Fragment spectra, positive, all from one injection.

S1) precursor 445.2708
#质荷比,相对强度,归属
109.1034,47,
160.9870,66,C3H6NaO4S+
188.0364,58,
206.0458,449,
207.0467,71,
240.2330,999,C15H30NO+
241.2348,205,
285.2939,94,
307.2703,82,C17H36N2NaO+
445.2766,216,
What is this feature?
Likely CCCCCCCCCCCC(=O)NCCC[N+](C)(C)CC(O)CS(=O)(=O)[O-] or a close isomer (C20H42N2O5S, [M+Na]+). tR 362 s.
Candidates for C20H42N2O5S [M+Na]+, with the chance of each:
  CCCCCCCCCCCC(=O)NCCC[N+](C)(C)CC(O)CS(=O)(=O)[O-], p=76%
  something else, p=24%

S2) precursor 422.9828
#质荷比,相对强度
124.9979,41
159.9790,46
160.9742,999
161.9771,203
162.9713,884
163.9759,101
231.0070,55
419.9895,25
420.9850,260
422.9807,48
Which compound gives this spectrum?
Reads as inorganic or metal-containing ion. tR 398 s.

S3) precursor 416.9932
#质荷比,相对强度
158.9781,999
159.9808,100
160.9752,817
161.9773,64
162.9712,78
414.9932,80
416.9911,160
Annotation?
Reads as inorganic or metal-containing ion. tR 399 s.

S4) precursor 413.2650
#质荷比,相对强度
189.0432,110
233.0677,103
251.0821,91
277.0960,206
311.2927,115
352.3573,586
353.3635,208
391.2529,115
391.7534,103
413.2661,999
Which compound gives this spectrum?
Tentative composition C26H37O4+. This scan alone may not settle the call. Much of the strong signal is not assigned to this ion. tR 561 s.

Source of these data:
Source given for the study: Homo sapiens
Mass spectrometer: maXis
Health: asthma
Material: child mattress dust
Study: Mattress Dust
Keywords: asthma
